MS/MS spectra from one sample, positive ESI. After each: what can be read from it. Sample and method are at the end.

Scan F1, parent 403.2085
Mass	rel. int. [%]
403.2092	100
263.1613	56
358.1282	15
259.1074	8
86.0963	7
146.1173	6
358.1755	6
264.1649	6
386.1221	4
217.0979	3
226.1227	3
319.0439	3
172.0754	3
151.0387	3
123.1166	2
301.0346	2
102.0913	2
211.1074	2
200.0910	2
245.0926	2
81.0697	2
Fragments with one fitting formula: 146.1173 C7H16NO2+, 86.0963 C5H12N+. Eluted at 242 s.

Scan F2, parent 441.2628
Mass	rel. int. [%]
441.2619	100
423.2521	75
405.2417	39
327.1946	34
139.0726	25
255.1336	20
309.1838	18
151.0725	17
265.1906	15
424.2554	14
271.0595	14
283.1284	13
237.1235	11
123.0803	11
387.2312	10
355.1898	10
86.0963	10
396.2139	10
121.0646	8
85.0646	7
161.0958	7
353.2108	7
Losses from the precursor: H2O to 423.2521, 2 H2O to 405.2417, 3 H2O to 387.2312. Fragments with one fitting formula: 123.0803 C8H11O+, 121.0646 C8H9O+, 86.0963 C5H12N+, 85.0646 C5H9O+. Eluted at 243 s.

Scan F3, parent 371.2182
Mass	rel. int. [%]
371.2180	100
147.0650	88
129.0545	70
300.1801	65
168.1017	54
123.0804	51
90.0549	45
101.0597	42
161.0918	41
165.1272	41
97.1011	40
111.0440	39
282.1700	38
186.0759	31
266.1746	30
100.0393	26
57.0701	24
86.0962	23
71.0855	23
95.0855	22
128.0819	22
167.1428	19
Ion formula probably C18H31N2O6+. Another ion of the same compound would help confirm this. Eluted at 243 s.
Annotated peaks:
  57.0701 C4H9+
  71.0855 C5H11+
  86.0962 C5H12N+
  90.0549 C3H8NO2+
  95.0855 C7H11+
  97.1011 C7H13+
  100.0393 C4H6NO2+
  101.0597 C5H9O2+
  111.0440 C6H7O2+
  123.0804 C8H11O+
  129.0545 C6H9O3+
  147.0650 C6H11O4+
  161.0918 C6H13N2O3+
  165.1272 C11H17O+
  167.1428 C11H19O+
  168.1017 C9H14NO2+
  186.0759 C8H12NO4+
  266.1746 C15H24NO3+
  282.1700 C15H24NO4+
  300.1801 C15H26NO5+
  371.2180 C18H31N2O6+ precursor

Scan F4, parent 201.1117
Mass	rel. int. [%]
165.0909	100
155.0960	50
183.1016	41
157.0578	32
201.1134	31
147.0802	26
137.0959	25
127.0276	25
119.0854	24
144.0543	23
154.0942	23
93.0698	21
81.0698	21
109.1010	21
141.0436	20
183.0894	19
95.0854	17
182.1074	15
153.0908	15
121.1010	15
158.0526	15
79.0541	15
Likely formula C10H16O4 ([M+H]+, ion C10H17O4+). Eluted at 244 s.
Annotated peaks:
  79.0541 C6H7+
  81.0698 C6H9+
  93.0698 C7H9+
  95.0854 C7H11+
  109.1010 C8H13+
  119.0854 C9H11+
  121.1010 C9H13+
  137.0959 C9H13O+
  147.0802 C10H11O+
  153.0908 C9H13O2+
  165.0909 C10H13O2+
  183.1016 C10H15O3+
  201.1134 C10H17O4+ precursor

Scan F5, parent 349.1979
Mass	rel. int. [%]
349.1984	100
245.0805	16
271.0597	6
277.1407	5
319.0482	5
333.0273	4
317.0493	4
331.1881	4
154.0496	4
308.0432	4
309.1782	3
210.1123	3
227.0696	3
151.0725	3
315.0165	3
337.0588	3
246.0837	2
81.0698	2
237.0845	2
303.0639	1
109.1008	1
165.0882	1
Ion formula probably C18H30NaO5+. This scan alone may not settle the call. Eluted at 244 s.

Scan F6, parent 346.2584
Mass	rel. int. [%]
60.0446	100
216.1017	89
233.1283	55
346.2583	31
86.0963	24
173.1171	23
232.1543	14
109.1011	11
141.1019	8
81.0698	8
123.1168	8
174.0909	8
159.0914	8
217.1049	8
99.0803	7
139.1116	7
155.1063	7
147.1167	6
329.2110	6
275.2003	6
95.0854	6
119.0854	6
Ion formula probably C18H36NO5+. Eluted at 244 s.
Annotated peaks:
  60.0446 C2H6NO+
  81.0698 C6H9+
  86.0963 C5H12N+
  95.0854 C7H11+
  99.0803 C6H11O+
  109.1011 C8H13+
  119.0854 C9H11+
  123.1168 C9H15+
  139.1116 C9H15O+
  147.1167 C11H15+
  155.1063 C9H15O2+
  173.1171 C9H17O3+
  174.0909 C11H12NO+
  232.1543 C11H22NO4+
  275.2003 C18H27O2+
  346.2583 C18H36NO5+ precursor

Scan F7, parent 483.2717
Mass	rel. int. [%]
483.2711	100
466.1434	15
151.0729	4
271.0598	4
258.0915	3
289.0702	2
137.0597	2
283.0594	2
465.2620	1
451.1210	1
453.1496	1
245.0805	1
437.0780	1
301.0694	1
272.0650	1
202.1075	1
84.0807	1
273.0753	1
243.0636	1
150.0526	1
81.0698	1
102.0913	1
Fragments with one fitting formula: 137.0597 C8H9O2+, 102.0913 C5H12NO+, 84.0807 C5H10N+, 81.0698 C6H9+. Eluted at 245 s.

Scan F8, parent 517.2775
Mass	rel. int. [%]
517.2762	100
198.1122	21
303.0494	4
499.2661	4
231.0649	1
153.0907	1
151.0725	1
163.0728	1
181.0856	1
Ion formula probably C27H42NaO8+. Eluted at 245 s.

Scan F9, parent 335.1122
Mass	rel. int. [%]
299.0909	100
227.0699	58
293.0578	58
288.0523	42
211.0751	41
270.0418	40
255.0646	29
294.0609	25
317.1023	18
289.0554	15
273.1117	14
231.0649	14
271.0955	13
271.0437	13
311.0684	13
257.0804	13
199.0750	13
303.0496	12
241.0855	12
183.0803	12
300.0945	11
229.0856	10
Ion formula probably C17H19O7+. Eluted at 245 s.
Annotated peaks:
  183.0803 C13H11O+
  199.0750 C13H11O2+
  211.0751 C14H11O2+
  227.0699 C14H11O3+
  229.0856 C14H13O3+
  231.0649 C13H11O4+
  241.0855 C15H13O3+
  255.0646 C15H11O4+
  257.0804 C15H13O4+
  271.0955 C16H15O4+
  273.1117 C16H17O4+
  299.0909 C17H15O5+
  317.1023 C17H17O6+
Ranked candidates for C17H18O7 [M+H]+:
  19% Altersolanol G, COc1cc(O)c2c(c1)C(=O)C1=C(C2=O)C(C)C(O)C(C)(O)C1O
  8% COc1cc(O)c2c(c1)C(=O)C1=C(C2=O)C(O)C(C)C(C)(O)C1O
  5% COc1cc(O)c2c(c1OC)C(=O)C1=C(C2=O)C(O)CC(C)(O)C1
  68% none of these

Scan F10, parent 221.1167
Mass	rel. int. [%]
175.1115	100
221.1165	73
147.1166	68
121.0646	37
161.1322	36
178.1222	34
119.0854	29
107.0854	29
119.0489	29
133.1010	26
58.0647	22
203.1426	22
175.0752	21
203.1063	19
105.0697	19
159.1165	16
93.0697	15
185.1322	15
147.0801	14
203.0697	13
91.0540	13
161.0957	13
Likely formula C13H16O3 ([M+H]+, ion C13H17O3+). Eluted at 249 s.
Annotated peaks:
  91.0540 C7H7+
  93.0697 C7H9+
  105.0697 C8H9+
  107.0854 C8H11+
  119.0489 C8H7O+
  119.0854 C9H11+
  121.0646 C8H9O+
  133.1010 C10H13+
  147.0801 C10H11O+
  147.1166 C11H15+
  159.1165 C12H15+
  161.0957 C11H13O+
  175.0752 C11H11O2+
  175.1115 C12H15O+
  203.1063 C13H15O2+
  221.1165 C13H17O3+ precursor

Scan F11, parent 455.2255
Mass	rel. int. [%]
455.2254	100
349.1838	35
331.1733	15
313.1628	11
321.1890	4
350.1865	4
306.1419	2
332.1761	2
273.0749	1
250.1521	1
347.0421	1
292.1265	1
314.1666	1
Tentatively CC(C)CC1NC(=O)C(C)N(C)C(=O)CNC(=O)C(C(O)c2ccccc2)N(C)C1=O or a related isomer (C22H32N4O5, [M+Na]+). Eluted at 249 s.
Annotated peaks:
  306.1419 C13H21N3NaO4+
  313.1628 C15H22N4NaO2+
  321.1890 C14H26N4NaO3+
  331.1733 C15H24N4NaO3+
  349.1838 C15H26N4NaO4+
  455.2254 C22H32N4NaO5+ precursor
Ranked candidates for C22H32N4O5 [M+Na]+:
  52% CC(C)CC1NC(=O)C(C)N(C)C(=O)CNC(=O)C(C(O)c2ccccc2)N(C)C1=O
  48% none of these

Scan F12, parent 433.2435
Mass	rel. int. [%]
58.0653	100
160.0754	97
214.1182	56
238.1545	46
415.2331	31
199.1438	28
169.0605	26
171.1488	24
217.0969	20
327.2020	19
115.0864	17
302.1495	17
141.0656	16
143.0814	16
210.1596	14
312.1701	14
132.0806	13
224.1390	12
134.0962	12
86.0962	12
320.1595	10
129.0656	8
Tentatively CC(C)CC1NC(=O)C(C)N(C)C(=O)CNC(=O)C(C(O)c2ccccc2)N(C)C1=O or a related isomer (C22H32N4O5, [M+H]+). Class: Carboxylic acids and derivatives. Eluted at 249 s.
Annotated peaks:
  58.0653 C3H8N+
  86.0962 C5H12N+
  115.0864 C5H11N2O+
  129.0656 C5H9N2O2+
  132.0806 C9H10N+
  134.0962 C9H12N+
  141.0656 C6H9N2O2+
  143.0814 C6H11N2O2+
  160.0754 C10H10NO+
  169.0605 C7H9N2O3+
  171.1488 C9H19N2O+
  199.1438 C10H19N2O2+
  210.1596 C11H20N3O+
  214.1182 C9H16N3O3+
  217.0969 C12H13N2O2+
  224.1390 C11H18N3O2+
  238.1545 C12H20N3O2+
  302.1495 C16H20N3O3+
  312.1701 C18H22N3O2+
  320.1595 C16H22N3O4+
  327.2020 C15H27N4O4+
  415.2331 C22H31N4O4+
Ranked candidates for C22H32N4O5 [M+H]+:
  66% CC(C)CC1NC(=O)C(C)N(C)C(=O)CNC(=O)C(C(O)c2ccccc2)N(C)C1=O
  34% none of these

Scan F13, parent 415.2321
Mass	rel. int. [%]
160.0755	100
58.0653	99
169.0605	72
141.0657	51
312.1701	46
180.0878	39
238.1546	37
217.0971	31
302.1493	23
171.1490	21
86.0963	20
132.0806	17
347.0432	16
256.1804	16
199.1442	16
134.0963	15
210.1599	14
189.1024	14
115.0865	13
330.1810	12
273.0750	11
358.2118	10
Tentatively Tentoxin, CC(C)CC1NC(=O)C(C)N(C)C(=O)CNC(=O)C(=Cc2ccccc2)N(C)C1=O or a related isomer (C22H30N4O4, [M+H]+). Class: Carboxylic acids and derivatives. Eluted at 250 s.
Annotated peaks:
  58.0653 C3H8N+
  86.0963 C5H12N+
  115.0865 C5H11N2O+
  132.0806 C9H10N+
  134.0963 C9H12N+
  141.0657 C6H9N2O2+
  160.0755 C10H10NO+
  169.0605 C7H9N2O3+
  171.1490 C9H19N2O+
  189.1024 C11H13N2O+
  199.1442 C10H19N2O2+
  210.1599 C11H20N3O+
  217.0971 C12H13N2O2+
  238.1546 C12H20N3O2+
  256.1804 C16H22N3+
  302.1493 C16H20N3O3+
  312.1701 C18H22N3O2+
  330.1810 C18H24N3O3+
  358.2118 C20H28N3O3+
Ranked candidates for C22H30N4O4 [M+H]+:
  66% Tentoxin, CC(C)CC1NC(=O)C(C)N(C)C(=O)CNC(=O)C(=Cc2ccccc2)N(C)C1=O
  34% none of these

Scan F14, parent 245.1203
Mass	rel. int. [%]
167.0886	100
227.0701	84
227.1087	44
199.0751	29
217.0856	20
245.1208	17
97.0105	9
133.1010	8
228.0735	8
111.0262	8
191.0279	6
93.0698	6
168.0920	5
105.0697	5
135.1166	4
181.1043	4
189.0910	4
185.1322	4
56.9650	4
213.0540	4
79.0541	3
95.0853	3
Ion formula C12H21O3S+; adduct and structure open. This scan alone may not settle the call. Eluted at 250 s.
Annotated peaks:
  93.0698 C7H9+
  97.0105 C5H5S+
  105.0697 C8H9+
  111.0262 C6H7S+
  133.1010 C10H13+
  135.1166 C10H15+
  167.0886 C10H15S+
  181.1043 C11H17S+
  227.1087 C12H19O2S+
  245.1208 C12H21O3S+ precursor

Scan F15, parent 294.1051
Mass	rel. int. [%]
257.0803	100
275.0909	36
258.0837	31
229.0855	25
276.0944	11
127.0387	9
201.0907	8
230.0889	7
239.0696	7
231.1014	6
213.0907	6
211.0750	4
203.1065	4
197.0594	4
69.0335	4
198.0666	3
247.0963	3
Likely formula C15H16O6 ([M+H]+, ion C15H17O6+). The selected precursor is its M+1 isotope peak. Eluted at 251 s.

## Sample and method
Species: Alternaria
Instrument: Q Exactive
Sample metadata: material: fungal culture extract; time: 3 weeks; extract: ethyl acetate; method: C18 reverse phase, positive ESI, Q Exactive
Dataset: Chemical and Genetic Fungal Diversity
